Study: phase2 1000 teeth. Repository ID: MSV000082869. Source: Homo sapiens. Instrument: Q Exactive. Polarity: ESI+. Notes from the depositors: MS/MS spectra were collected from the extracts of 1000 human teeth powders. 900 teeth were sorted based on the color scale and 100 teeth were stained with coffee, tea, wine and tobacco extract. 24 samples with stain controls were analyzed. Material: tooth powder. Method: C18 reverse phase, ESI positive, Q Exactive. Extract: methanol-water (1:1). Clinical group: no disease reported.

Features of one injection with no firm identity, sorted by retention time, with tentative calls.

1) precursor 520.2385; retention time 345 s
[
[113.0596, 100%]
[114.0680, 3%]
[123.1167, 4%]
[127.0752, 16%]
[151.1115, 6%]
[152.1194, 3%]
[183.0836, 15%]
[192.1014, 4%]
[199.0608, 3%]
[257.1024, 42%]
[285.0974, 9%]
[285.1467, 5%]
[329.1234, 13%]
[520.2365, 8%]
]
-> Fragments with one fitting formula: 151.1115 C10H15O+, 127.0752 C7H11O2+, 113.0596 C6H9O2+. Tentative formulas, best first: C24H42NO7S2+ (94% of fragment height).

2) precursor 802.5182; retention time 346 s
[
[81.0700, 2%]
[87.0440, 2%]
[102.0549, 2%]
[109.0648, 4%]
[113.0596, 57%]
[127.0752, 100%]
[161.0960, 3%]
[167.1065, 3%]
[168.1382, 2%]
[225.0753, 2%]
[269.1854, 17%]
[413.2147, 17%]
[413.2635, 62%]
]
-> Fragments with one fitting formula: 127.0752 C7H11O2+, 113.0596 C6H9O2+.

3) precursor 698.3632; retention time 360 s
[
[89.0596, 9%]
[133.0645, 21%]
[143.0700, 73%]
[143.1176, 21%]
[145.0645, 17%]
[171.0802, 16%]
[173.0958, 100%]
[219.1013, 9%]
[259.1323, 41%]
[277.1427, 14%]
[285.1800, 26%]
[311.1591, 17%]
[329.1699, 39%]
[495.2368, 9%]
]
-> Fragments with one fitting formula: 143.1176 C7H15N2O+, 143.0700 C7H11O3+, 89.0596 C4H9O2+. Tentative formulas, best first: C37H52N3O10+ (100% of fragment height).

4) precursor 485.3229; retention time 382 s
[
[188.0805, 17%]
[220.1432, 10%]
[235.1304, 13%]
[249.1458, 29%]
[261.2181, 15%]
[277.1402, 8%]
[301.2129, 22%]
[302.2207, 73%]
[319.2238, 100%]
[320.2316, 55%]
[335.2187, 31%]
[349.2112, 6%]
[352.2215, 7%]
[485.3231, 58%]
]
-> Tentative formulas, best first: C28H46NaO5+ (91% of fragment height).

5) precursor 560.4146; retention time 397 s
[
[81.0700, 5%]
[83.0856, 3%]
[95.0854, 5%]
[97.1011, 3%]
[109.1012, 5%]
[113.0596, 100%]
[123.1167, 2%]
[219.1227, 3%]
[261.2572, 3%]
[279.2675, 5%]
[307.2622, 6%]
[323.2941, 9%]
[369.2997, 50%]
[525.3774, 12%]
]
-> Best ion formula, uncertain: C30H58NO8+. Confidence 0.84.
Assigned peaks: 81.0700 = C6H9+; 95.0854 = C7H11+; 109.1012 = C8H13+; 113.0596 = C6H9O2+; 279.2675 = C19H35O+; 307.2622 = C20H35O2+; 323.2941 = C21H39O2+; 369.2997 = C22H41O4+ (loss of C8H17NO4); 525.3774 = C30H53O7+ (loss of H2O + NH3)

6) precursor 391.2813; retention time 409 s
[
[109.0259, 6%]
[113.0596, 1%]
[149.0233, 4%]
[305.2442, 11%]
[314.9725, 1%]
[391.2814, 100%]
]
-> Ion C22H40NaO4+, likely [M+Na]+ of C22H40O4; structure open. Confidence 0.72.
Assigned peaks: 109.0259 = C4H6NaO2+; 113.0596 = C6H9O2+; 305.2442 = C18H34NaO2+ (loss of C4H6O2); 391.2814 = C22H40NaO4+ precursor

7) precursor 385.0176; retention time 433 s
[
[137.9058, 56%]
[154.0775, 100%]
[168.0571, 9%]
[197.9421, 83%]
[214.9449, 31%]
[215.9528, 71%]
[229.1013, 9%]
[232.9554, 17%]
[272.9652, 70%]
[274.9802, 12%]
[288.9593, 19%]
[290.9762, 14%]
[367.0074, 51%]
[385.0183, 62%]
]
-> Best ion formula, uncertain: C18H14BrN2O3+. Confidence 0.60.
Assigned peaks: 154.0775 = C12H10+•; 197.9421 = C6H3BrN2O+•; 214.9449 = C6H4BrN2O2+ (loss of C12H10O); 215.9528 = C6H5BrN2O2+•; 232.9554 = C6H6BrN2O3+ (loss of C12H8); 272.9652 = C12H6BrN2O+ (loss of C6H8O2); 274.9802 = C12H8BrN2O+ (loss of C6H6O2); 288.9593 = C12H6BrN2O2+ (loss of C6H8O); 290.9762 = C12H8BrN2O2+ (loss of C6H6O); 367.0074 = C18H12BrN2O2+ (loss of H2O); 385.0183 = C18H14BrN2O3+ precursor

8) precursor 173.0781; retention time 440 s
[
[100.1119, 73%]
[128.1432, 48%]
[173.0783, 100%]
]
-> No annotation.
